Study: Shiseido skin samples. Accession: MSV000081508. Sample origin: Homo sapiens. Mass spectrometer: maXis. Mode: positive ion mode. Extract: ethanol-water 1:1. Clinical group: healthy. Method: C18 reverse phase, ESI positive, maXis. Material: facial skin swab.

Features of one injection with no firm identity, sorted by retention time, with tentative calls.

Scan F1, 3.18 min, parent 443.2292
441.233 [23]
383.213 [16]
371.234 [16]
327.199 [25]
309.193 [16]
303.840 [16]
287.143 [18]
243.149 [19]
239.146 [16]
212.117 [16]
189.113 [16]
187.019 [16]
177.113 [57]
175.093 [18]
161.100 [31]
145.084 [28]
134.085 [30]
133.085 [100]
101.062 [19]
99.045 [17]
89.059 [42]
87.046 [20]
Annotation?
Low-mass fragments fit 89.059 C4H9O2+, 87.046 C4H7O2+. Possible markers: 89.059 (polyethylene glycol unit).

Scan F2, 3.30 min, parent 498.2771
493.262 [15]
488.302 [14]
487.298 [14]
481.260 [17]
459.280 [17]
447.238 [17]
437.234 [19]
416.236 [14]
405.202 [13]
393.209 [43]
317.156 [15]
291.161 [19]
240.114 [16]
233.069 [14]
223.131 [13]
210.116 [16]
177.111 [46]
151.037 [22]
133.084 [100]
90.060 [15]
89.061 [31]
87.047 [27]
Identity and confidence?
Low-mass fragments fit 89.061 C4H9O2+. Possible markers: 89.061 (polyethylene glycol unit).

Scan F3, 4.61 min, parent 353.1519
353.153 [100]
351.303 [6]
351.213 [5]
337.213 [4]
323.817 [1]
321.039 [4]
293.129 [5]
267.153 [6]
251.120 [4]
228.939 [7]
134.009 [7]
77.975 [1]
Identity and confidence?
Mass differences fit C2H4O2 to 293.129, C3H2O3 to 267.153.

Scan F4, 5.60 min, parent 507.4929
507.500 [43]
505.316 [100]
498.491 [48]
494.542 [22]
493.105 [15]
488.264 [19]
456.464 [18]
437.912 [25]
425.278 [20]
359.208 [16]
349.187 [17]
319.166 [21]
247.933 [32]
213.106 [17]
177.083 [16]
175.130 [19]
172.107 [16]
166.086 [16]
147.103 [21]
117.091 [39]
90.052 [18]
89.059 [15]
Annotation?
Low-mass fragments fit 89.059 C4H9O2+. Possible markers: 89.059 (polyethylene glycol unit).

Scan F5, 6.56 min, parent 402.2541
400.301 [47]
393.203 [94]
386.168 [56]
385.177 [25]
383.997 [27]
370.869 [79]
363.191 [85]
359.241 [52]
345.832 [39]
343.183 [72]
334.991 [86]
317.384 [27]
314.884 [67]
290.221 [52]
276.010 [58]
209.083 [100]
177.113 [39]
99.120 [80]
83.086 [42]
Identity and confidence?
Mass differences fit C3H9N to 343.183. Low-mass fragments fit 83.086 C6H11+.
